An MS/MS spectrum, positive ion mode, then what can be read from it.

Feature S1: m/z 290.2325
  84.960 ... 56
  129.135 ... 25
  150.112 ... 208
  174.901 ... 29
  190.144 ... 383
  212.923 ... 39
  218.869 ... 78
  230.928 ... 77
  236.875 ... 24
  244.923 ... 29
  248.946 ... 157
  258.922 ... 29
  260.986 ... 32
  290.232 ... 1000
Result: Ion formula probably C15H32NO4+. Elutes at 251 s.
Structure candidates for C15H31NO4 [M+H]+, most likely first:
- CC1(C)CC(O)CC(C)(C)N1CCOCCOCCO (in silico): 17%
- not listed: 83%

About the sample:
Source given for the study: Mus musculus
Mass spectrometer: Q Exactive HF
Study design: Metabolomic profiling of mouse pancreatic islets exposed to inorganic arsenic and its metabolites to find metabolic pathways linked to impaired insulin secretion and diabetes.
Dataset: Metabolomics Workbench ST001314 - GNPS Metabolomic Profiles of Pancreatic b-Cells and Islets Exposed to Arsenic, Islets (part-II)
